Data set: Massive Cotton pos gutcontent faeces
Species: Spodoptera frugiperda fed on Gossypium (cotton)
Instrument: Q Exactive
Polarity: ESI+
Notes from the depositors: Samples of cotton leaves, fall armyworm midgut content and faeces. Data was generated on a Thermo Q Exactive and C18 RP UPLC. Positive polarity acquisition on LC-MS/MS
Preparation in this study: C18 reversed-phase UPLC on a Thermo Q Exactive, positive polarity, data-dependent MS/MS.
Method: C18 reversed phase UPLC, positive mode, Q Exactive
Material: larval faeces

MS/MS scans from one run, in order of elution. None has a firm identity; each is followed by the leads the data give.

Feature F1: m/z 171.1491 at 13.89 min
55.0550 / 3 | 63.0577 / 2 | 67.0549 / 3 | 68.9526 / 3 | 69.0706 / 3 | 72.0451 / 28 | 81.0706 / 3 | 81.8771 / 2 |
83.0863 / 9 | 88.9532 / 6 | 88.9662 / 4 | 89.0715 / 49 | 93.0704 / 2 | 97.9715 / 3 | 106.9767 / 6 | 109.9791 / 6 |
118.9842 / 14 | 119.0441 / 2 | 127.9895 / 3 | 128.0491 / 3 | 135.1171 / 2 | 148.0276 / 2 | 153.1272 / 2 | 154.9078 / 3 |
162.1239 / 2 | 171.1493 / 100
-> [M+H]+ of C9H18N2O, probably 3-Cyclohexyl-1,1-dimethylurea, CN(C)C(=O)NC1CCCCC1.
Peaks:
- 55.0550 C4H7+
- 67.0549 C5H7+
- 69.0706 C5H9+
- 72.0451 C3H6NO+ (loss of C6H13N)
- 81.0706 C6H9+ (loss of C3H10N2O)
- 83.0863 C6H11+ (piece *C1CCCCC1)
- 89.0715 C3H9N2O+ (loss of C6H10)
- 93.0704 C7H9+ (loss of C2H10N2O)
- 171.1493 precursor
Chance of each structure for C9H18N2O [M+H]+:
- 3-Cyclohexyl-1,1-dimethylurea, CN(C)C(=O)NC1CCCCC1 (0.70)
- none of these (0.30)

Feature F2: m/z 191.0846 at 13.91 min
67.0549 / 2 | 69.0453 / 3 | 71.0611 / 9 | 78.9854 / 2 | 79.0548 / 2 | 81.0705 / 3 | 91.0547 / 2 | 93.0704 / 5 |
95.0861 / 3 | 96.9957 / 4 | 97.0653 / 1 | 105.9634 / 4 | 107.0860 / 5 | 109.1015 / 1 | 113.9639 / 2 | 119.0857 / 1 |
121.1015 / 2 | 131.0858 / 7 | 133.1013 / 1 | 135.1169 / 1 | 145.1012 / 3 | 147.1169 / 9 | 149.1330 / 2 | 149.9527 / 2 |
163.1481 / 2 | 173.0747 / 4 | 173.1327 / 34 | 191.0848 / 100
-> Precursor loses H2O to 173.0747. By mass alone: 95.0861 C7H11+, 91.0547 C7H7+, 81.0705 C6H9+, 71.0611 C3H7N2+, 69.0453 C3H5N2+, 67.0549 C5H7+. No formula scored well. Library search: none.

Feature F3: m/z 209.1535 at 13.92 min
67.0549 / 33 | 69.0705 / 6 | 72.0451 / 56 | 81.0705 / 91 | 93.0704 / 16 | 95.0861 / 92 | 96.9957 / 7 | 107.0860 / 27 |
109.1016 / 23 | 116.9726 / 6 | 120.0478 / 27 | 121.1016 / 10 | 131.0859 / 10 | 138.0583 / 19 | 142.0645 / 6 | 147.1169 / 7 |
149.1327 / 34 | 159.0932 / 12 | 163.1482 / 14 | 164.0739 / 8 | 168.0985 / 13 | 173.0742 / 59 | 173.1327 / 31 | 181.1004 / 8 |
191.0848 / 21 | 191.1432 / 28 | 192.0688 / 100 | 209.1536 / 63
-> Composition C13H21O2+; not identified further.
Peaks:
- 67.0549 C5H7+
- 69.0705 C5H9+
- 81.0705 C6H9+
- 93.0704 C7H9+
- 95.0861 C7H11+
- 107.0860 C8H11+
- 109.1016 C8H13+
- 121.1016 C9H13+ (loss of C4H8O2)
- 131.0859 C10H11+ (loss of C3H10O2)
- 147.1169 C11H15+ (loss of C2H6O2)
- 149.1327 C11H17+ (loss of C2H4O2)
- 163.1482 C12H19+ (loss of CH2O2)
- 173.1327 C13H17+ (loss of 2 H2O)
- 191.1432 C13H19O+ (loss of H2O)
- 209.1536 precursor

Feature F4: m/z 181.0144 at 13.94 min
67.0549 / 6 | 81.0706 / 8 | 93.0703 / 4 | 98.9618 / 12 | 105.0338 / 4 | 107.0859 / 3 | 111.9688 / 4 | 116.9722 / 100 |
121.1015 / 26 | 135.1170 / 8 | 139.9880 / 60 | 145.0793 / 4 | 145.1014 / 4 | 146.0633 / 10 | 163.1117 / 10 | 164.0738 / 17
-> Likely inorganic or metal-containing ion.

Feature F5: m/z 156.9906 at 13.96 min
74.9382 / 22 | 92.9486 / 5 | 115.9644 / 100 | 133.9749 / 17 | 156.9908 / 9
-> Likely inorganic or metal-containing ion.

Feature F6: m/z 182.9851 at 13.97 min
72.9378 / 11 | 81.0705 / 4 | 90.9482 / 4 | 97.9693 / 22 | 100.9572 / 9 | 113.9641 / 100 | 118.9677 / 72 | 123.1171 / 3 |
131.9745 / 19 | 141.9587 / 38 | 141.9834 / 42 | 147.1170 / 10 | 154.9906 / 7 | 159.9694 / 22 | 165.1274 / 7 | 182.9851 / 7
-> Probably not a sample metabolite as such: iron adduct ion, FeC5H7N2O2+.

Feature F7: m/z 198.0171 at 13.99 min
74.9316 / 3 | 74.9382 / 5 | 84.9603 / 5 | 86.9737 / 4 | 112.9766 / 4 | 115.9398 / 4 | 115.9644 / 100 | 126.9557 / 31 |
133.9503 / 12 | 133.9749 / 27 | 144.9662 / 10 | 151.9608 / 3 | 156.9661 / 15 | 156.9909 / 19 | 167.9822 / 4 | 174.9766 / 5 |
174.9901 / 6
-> Likely inorganic or metal-containing ion.

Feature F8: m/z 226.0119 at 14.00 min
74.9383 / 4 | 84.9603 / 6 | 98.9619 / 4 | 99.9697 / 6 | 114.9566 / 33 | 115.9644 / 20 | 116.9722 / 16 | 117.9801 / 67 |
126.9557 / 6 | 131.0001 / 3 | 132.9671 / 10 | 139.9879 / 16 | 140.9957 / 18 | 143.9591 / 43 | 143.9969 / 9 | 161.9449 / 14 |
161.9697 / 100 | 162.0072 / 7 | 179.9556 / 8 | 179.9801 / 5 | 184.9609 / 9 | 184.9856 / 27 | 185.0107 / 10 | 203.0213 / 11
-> Likely inorganic or metal-containing ion.

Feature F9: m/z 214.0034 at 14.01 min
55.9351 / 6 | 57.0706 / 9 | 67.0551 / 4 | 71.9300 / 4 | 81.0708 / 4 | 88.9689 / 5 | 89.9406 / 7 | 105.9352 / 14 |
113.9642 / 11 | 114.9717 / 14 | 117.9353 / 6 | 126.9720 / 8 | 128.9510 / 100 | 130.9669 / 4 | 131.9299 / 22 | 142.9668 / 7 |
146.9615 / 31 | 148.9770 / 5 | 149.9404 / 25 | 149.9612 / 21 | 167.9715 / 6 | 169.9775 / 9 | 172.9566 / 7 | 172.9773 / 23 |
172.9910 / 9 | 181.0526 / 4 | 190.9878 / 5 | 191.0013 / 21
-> Likely inorganic or metal-containing ion.

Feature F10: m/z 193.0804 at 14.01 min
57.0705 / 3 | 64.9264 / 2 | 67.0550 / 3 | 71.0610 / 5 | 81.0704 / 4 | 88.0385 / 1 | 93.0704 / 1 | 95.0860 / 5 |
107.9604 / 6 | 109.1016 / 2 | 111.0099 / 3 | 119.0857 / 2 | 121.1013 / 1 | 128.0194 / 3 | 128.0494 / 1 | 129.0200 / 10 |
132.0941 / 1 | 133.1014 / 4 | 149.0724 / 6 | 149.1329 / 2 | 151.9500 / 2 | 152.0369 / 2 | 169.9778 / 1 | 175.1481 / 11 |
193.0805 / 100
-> By mass alone: 133.1014 C10H13+, 119.0857 C9H11+, 93.0704 C7H9+, 81.0704 C6H9+, 67.0550 C5H7+. No formula scored well. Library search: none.

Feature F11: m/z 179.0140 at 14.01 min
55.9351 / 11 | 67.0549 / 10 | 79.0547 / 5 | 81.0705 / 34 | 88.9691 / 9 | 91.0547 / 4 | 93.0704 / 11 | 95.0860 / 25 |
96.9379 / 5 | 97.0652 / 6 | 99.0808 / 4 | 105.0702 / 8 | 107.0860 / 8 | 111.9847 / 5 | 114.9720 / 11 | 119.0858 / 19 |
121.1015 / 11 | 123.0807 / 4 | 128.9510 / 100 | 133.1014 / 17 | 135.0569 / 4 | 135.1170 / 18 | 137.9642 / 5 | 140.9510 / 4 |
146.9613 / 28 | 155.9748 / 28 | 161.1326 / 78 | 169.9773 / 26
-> Likely inorganic or metal-containing ion. This scan alone may not settle the call.

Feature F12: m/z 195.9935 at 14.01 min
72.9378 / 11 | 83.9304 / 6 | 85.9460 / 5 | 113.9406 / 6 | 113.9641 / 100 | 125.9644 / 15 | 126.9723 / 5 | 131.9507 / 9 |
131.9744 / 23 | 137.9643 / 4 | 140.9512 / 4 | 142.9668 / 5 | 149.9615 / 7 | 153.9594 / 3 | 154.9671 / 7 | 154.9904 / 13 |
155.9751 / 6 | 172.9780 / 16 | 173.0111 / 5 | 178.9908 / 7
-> Likely inorganic or metal-containing ion.

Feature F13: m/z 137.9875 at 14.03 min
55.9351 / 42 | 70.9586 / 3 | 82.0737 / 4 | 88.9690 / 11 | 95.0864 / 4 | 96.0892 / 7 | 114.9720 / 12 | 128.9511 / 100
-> Likely inorganic or metal-containing ion.

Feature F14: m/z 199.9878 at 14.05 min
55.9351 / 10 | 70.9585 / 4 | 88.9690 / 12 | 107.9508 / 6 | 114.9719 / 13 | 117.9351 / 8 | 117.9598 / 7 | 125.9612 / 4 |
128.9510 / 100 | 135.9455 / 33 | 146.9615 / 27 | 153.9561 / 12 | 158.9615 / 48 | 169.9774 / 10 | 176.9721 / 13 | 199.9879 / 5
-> Likely inorganic or metal-containing ion.

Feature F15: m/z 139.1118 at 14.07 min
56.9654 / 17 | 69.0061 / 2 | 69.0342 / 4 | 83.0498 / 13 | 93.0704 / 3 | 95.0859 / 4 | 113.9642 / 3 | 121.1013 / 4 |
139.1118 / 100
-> Likely formula C9H14O ([M+H]+, ion C9H15O+).
Peaks:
- 69.0342 C4H5O+ (loss of C5H10)
- 83.0498 C5H7O+ (loss of C4H8)
- 93.0704 C7H9+ (loss of C2H6O)
- 95.0859 C7H11+ (loss of C2H4O)
- 121.1013 C9H13+ (loss of H2O)
- 139.1118 precursor
Chance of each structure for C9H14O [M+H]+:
- Isophorone, CC1=CC(=O)CC(C)(C)C1 (0.09)
- Phorone, CC(C)=CC(=O)C=C(C)C (0.09)
- 2-pentylfuran, CCCCCc1ccco1 (0.09)
- none of these (0.73)

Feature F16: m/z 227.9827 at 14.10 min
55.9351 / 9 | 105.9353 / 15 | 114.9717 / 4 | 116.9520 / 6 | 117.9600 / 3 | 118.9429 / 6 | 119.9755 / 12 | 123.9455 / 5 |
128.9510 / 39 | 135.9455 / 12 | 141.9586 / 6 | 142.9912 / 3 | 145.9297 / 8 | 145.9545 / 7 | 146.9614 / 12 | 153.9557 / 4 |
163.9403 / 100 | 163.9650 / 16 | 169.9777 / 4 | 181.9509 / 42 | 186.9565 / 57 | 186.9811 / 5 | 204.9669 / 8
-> Likely inorganic or metal-containing ion.

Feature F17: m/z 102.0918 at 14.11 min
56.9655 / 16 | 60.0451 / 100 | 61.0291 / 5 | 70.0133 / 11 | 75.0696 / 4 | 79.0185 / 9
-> Precursor loses C3H6 to 60.0451. By mass alone: 60.0451 C2H6NO+. No formula scored well. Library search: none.

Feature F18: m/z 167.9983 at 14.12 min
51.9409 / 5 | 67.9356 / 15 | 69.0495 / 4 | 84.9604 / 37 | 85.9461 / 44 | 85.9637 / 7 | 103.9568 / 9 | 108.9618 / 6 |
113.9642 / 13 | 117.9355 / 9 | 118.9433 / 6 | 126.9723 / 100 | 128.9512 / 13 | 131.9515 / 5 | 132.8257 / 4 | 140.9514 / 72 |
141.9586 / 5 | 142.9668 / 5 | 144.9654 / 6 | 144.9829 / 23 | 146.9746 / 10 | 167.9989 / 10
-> Likely inorganic or metal-containing ion.

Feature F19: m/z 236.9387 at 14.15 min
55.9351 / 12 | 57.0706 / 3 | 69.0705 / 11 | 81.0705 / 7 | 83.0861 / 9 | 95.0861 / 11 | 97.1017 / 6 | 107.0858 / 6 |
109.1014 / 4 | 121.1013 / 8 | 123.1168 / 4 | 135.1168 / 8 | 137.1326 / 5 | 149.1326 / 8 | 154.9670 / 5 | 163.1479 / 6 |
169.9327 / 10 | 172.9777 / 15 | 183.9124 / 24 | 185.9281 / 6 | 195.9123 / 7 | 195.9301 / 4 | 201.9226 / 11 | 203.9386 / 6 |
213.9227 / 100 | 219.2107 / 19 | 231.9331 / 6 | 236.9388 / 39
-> Likely inorganic or metal-containing ion.
